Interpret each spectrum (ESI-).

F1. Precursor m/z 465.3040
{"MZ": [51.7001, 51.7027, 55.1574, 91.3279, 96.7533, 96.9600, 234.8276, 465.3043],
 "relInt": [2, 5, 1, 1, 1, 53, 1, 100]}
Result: [M-H]- of C27H46O4S; probably cholesterol sulfate, CC(C)CCCC(C)C1CCC2C3CC=C4CC(OS(=O)(=O)O)CCC4(C)C3CCC12C or a near isomer. Class: Steroids and steroid derivatives. This scan alone may not settle the call. Elutes at 15.8 min. Energy setting: 30.
Structure candidates for C27H46O4S [M-H]-, most likely first: cholesterol sulfate, CC(C)CCCC(C)C1CCC2C3CC=C4CC(OS(=O)(=O)O)CCC4(C)C3CCC12C: 0.37 | CC(CCC(C)(C)C)C1CCC2C3CC=C4CC(OS(=O)(=O)O)CCC4(C)C3CCC12C: 0.09 | CC(C)CCCC(C)C1CCC2C3CC=C4CCCC(OS(=O)(=O)O)C4(C)C3CCC12C: 0.07 | CC(C)CCCC(C)C1CC2C3CC=C4CC(OS(=O)(=O)O)CCC4(C)C3CCC2(C)C1: 0.07 | CCCCCCCCC1CCC2C3CC=C4CC(OS(=O)(=O)O)CCC4(C)C3CCC12C: 0.03 | something else: 0.37

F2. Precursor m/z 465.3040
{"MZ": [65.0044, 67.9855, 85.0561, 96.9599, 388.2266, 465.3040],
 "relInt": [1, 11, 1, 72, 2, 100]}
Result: Tentatively cholesterol sulfate, CC(C)CCCC(C)C1CCC2C3CC=C4CC(OS(=O)(=O)O)CCC4(C)C3CCC12C (C27H46O4S, [M-H]-). Class: Steroids and steroid derivatives. Elutes at 16.6 min. Energy setting: 30.
Structure candidates for C27H46O4S [M-H]-, most likely first: cholesterol sulfate, CC(C)CCCC(C)C1CCC2C3CC=C4CC(OS(=O)(=O)O)CCC4(C)C3CCC12C: 0.58 | 5a-cholest-7-en-3b-ol sulfate, CC(C)CCCC(C)C1CCC2C3=CCC4CC(OS(=O)(=O)O)CCC4(C)C3CCC21C: 0.03 | something else: 0.39

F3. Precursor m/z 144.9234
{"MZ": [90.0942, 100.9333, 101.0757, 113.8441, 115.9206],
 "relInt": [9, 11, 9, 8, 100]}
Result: Reads as inorganic or metal-containing ion. This scan alone may not settle the call. Elutes at 16.2 min. Energy setting: 30.

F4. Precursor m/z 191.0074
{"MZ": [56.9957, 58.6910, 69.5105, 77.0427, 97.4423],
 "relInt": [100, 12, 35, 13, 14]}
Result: Tentative composition C6H4N2NaO4-. Another ion of the same compound would help confirm this. Elutes at 16.6 min. Energy setting: 30.

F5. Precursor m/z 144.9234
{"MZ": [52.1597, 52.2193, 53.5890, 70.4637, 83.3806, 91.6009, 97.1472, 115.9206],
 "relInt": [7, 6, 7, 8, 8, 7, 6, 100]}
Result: Reads as inorganic or metal-containing ion. This scan alone may not settle the call. Elutes at 16.7 min. Energy setting: 30.

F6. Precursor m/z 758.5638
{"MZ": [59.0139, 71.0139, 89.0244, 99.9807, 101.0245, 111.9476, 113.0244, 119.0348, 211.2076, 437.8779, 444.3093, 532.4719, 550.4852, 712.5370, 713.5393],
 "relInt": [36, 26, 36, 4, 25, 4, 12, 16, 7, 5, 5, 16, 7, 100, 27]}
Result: Unassigned. Elutes at 16.9 min. Energy setting: 30.

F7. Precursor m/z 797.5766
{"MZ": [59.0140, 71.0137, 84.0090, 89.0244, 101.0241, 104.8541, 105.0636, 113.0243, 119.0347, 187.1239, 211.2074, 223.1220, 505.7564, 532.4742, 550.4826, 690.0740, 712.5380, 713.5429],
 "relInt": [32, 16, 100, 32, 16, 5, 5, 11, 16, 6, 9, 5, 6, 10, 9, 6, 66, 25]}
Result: Unknown. Elutes at 16.9 min. Energy setting: 30.

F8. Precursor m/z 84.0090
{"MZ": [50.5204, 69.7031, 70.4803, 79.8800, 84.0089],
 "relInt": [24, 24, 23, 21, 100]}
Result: Tentative composition C3H2NO2-. Possibly formed in the source. Elutes at 16.7 min. Energy setting: 30.

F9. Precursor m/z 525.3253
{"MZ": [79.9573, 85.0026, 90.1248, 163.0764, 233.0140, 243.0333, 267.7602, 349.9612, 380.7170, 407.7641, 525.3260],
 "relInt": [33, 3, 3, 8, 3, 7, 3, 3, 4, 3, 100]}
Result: Candidate ion formulas, none certain: C29H49O6S-, score 0.30. Elutes at 16.1 min. Energy setting: 30.

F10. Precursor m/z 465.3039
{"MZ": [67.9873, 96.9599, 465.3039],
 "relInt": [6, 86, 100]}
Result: [M-H]- of C27H46O4S; probably cholesterol sulfate, CC(C)CCCC(C)C1CCC2C3CC=C4CC(OS(=O)(=O)O)CCC4(C)C3CCC12C or a near isomer. Class: Steroids and steroid derivatives. Elutes at 16.1 min. Energy setting: 30.
Structure candidates for C27H46O4S [M-H]-, most likely first: cholesterol sulfate, CC(C)CCCC(C)C1CCC2C3CC=C4CC(OS(=O)(=O)O)CCC4(C)C3CCC12C: 0.48 | 5a-cholest-7-en-3b-ol sulfate, CC(C)CCCC(C)C1CCC2C3=CCC4CC(OS(=O)(=O)O)CCC4(C)C3CCC21C: 0.04 | something else: 0.48

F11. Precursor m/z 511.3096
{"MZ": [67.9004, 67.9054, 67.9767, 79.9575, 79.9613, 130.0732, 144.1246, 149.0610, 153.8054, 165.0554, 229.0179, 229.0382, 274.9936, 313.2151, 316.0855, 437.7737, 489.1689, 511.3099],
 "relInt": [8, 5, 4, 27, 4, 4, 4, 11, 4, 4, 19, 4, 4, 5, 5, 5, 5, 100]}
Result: Composition C28H47O6S-; not identified further. This scan alone may not settle the call. Elutes at 15.9 min. Energy setting: 30.

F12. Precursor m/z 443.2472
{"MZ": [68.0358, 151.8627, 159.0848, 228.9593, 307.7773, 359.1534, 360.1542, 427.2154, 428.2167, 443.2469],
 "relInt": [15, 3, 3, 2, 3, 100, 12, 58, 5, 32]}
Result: Candidate ion formulas, none certain: C23H39O6S-, score 0.40. Elutes at 16.6 min. Energy setting: 30.

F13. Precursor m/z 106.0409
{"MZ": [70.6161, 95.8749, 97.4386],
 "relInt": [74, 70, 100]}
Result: Tentative composition C5H4N3-. This scan alone may not settle the call. Some main peaks are unassigned, so the spectrum may be mixed. Elutes at 16.5 min. Energy setting: 30.

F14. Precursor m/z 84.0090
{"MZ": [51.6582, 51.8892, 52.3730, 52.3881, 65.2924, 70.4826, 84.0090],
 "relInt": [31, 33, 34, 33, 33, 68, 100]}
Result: Tentative composition C3H2NO2-. This scan alone may not settle the call. Some main peaks are unassigned, so the spectrum may be mixed. Elutes at 16.2 min. Energy setting: 30.

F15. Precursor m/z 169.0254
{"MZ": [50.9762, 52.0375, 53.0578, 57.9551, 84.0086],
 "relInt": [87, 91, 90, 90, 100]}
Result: Tentative composition C6H5N2O4-. Some main peaks are unassigned, so the spectrum may be mixed. Elutes at 16.6 min. Energy setting: 30.

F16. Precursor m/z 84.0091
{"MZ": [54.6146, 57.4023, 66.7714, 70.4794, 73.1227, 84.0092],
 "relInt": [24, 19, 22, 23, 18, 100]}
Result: Tentative composition C3H2NO2-. Possibly formed in the source. Some main peaks are unassigned, so the spectrum may be mixed. Elutes at 17.3 min. Energy setting: 30.

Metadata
Acquired on: Thermo Scientific Q Exactive Plus
Accession: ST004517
